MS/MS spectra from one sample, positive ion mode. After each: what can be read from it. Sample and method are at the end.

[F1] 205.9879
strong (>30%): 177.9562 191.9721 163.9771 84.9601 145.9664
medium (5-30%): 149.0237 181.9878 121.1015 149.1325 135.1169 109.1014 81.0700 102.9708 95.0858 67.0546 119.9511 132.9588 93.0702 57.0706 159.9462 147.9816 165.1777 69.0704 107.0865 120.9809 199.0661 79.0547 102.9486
Reads as inorganic or metal-containing ion. tR 24.6 min.

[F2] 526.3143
strong (>30%): 341.3047 [C21H41O3+] 88.0396 [C3H6NO2+]
medium (5-30%): 106.0501 [C3H8NO3+] 155.0101 [C3H8O5P+] 342.3080 421.2715 [C21H42O6P+] 354.3014 [C21H40NO3+] 71.0859 [C5H11+] 60.0449 [C2H6NO+] 95.0857 [C7H11+] 173.0210 [C3H10O6P+]
weak (<5%): 57.0704 [C4H9+] 85.1015 [C6H13+] 81.0702 [C6H9+] 267.2680 341.2626 97.1014 422.2740 83.0859 260.0532 104.1071 69.0704
Tentatively the lipid LPS 18:0 (C24H48NO9P, [M+H]+). tR 24.6 min.

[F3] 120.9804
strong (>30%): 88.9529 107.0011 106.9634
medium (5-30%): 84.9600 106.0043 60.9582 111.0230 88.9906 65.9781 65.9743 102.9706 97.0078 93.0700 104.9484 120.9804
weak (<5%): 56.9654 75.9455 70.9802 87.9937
Precursor loses 2 H2O to 84.9600, C2H4O2 to 60.9582. tR 24.7 min.

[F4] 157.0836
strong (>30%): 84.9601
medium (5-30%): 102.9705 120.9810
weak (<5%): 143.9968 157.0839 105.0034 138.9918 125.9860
Composition C6H14NaO3+; not identified further. This ion alone may not settle the call. Some main peaks are unassigned, so the spectrum may be mixed. tR 24.7 min.

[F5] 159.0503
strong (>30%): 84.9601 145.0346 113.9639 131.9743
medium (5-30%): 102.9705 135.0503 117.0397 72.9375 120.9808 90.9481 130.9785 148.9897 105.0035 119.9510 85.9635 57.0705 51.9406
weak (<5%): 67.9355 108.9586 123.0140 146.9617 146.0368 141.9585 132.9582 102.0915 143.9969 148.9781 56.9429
Precursor loses C2H2O to 117.0397. tR 24.7 min.

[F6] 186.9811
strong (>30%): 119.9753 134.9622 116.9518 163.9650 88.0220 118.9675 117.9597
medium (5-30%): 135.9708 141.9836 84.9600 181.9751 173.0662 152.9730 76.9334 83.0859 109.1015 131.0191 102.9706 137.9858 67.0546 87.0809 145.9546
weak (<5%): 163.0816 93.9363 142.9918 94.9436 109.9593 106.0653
Reads as inorganic or metal-containing ion. tR 24.8 min.

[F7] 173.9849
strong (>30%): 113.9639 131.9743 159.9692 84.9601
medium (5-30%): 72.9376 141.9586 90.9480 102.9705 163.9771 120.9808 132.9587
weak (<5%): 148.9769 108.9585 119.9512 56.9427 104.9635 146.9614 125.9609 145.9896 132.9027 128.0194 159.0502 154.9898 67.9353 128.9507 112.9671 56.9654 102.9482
Reads as inorganic or metal-containing ion. tR 24.8 min.

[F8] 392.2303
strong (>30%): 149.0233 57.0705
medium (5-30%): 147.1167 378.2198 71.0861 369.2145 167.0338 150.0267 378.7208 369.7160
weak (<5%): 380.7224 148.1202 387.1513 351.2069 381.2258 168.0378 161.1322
Low-mass fragments fit 147.1167 C11H15+, 71.0861 C5H11+, 57.0705 C4H9+. tR 24.8 min.

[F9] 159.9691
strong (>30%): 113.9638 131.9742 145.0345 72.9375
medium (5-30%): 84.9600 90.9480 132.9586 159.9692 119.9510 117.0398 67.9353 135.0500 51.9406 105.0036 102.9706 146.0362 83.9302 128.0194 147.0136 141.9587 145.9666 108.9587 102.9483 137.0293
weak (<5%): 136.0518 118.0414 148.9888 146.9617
Reads as inorganic or metal-containing ion. tR 24.9 min.

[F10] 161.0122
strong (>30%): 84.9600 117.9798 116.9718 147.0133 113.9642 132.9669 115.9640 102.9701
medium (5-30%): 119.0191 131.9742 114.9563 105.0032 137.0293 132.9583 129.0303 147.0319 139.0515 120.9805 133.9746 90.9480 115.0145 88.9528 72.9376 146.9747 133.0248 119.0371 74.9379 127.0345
Reads as inorganic or metal-containing ion. tR 24.9 min.

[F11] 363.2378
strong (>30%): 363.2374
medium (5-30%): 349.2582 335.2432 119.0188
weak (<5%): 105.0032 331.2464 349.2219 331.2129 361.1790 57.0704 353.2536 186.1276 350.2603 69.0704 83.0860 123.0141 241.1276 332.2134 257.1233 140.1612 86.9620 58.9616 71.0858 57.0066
Precursor loses CO to 335.2432, CH4O to 331.2129. Low-mass fragments fit 83.0860 C6H11+, 71.0858 C5H11+, 69.0704 C5H9+, 57.0704 C4H9+. tR 24.9 min.

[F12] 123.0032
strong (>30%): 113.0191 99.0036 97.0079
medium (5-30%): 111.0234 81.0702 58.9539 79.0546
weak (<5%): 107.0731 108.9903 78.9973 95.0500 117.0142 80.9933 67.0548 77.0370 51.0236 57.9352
No annotation. tR 24.9 min.

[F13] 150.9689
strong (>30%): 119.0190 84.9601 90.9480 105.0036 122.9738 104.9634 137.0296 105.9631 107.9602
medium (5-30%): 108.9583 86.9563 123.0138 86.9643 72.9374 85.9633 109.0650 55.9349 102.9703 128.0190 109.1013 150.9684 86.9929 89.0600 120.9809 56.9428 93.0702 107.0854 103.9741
Precursor loses CO to 122.9738, C2H2O to 108.9583, CH2O2 to 104.9634, C2H4O2 to 90.9480. tR 25.0 min.

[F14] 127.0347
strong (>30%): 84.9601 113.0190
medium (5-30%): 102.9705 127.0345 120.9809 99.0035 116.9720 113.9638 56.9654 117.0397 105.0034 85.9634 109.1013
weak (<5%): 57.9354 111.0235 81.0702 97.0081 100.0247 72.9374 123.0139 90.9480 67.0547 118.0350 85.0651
Precursor loses C2H4 to 99.0035. tR 25.0 min.

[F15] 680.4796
strong (>30%): 495.2657 [C30H40O4P+] 551.3281 [C34H48O4P+] 607.3907 [C38H56O4P+ (C4H11N lost)] 663.4531 [C42H64O4P+ (NH3 lost)]
medium (5-30%): 439.2029 [C26H32O4P+] 608.3939 664.4567 496.2687 552.3314 55.0295
weak (<5%): 57.0700
[M+NH4]+ of C42H63O4P; probably Tris(2,4-di-tert-butylphenyl)phosphate, CC(C)(C)c1ccc(OP(=O)(Oc2ccc(C(C)(C)C)cc2C(C)(C)C)Oc2ccc(C(C)(C)C)cc2C(C)(C)C)c(C(C)(C)C)c1 or a near isomer. Class: Organic phosphoric acids and derivatives. tR 25.0 min.
Chance of each structure for C42H63O4P [M+NH4]+: Tris(2,4-di-tert-butylphenyl)phosphate, CC(C)(C)c1ccc(OP(=O)(Oc2ccc(C(C)(C)C)cc2C(C)(C)C)Oc2ccc(C(C)(C)C)cc2C(C)(C)C)c(C(C)(C)C)c1, p=0.40 | something else, p=0.60

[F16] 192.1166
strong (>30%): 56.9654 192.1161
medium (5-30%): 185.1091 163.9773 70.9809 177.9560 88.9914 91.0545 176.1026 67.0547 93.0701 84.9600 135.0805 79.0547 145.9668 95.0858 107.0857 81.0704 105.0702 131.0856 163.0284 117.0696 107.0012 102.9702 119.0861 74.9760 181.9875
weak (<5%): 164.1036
Low-mass fragments fit 119.0861 C9H11+. tR 25.1 min.

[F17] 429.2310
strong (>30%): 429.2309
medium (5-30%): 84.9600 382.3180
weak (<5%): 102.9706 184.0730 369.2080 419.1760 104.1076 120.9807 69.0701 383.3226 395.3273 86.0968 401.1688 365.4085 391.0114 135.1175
Low-mass fragments fit 104.1076 C5H14NO+, 69.0701 C5H9+. tR 25.1 min.

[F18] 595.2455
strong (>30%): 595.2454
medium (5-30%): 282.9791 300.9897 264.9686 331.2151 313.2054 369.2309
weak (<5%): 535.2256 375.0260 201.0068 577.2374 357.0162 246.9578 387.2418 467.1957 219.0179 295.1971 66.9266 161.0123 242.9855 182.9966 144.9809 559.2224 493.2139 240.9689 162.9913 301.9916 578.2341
Precursor loses H2O to 577.2374, C2H4O2 to 535.2256. tR 25.2 min.

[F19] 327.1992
strong (>30%): 57.0705 [C4H9+] 91.0546 [C7H7+] 327.1986 [precursor] 71.0860 [C5H11+] 85.1016 [C6H13+]
medium (5-30%): 313.2049 159.0107 [C6H7O3S+] 105.0702 [C8H9+] 185.0266 [C8H9O3S+] 89.0599 69.0704 [C5H9+] 309.1887 [C18H29O2S+ (H2O lost)] 98.9844
weak (<5%): 177.0215 62.0606 55.0548 [C4H7+] 119.0853 [C9H11+] 83.0860 92.0577 295.1963 84.9602 199.0436 244.8119 97.1015 314.2113 58.0737 299.1939 111.1167
C18H31O3S+; most likely C18H30O3S as [M+H]+. No structure assigned. Class: Benzene and substituted derivatives. tR 25.3 min.
Chance of each structure for C18H30O3S [M+H]+: Dodecylbenzenesulfonic acid, CCCCCCCCCCCCc1ccc(S(=O)(=O)O)cc1, p=0.20 | 3-dodecylbenzenesulfonic acid, CCCCCCCCCCCCc1cccc(S(=O)(=O)O)c1, p=0.07 | 4-dodecan-3-ylbenzenesulfonic acid, CCCCCCCCCC(CC)c1ccc(S(=O)(=O)O)cc1, p=0.05 | 4-dodecan-2-ylbenzenesulfonic acid, CCCCCCCCCCC(C)c1ccc(S(=O)(=O)O)cc1, p=0.04 | 4-dodecan-5-ylbenzenesulfonic acid, CCCCCCCC(CCCC)c1ccc(S(=O)(=O)O)cc1, p=0.03 | something else, p=0.61

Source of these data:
Organism or sample type: Pavona decussata
MS platform: ThermoTM Q-ExactiveTM mass spectrometer
Study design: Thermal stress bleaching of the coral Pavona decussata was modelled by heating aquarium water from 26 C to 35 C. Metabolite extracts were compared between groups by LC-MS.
Preparation in this study: Coral metabolite extracts analysed by UPLC coupled to quadrupole-Orbitrap mass spectrometry (Q Exactive).
This injection: material: coral
Study: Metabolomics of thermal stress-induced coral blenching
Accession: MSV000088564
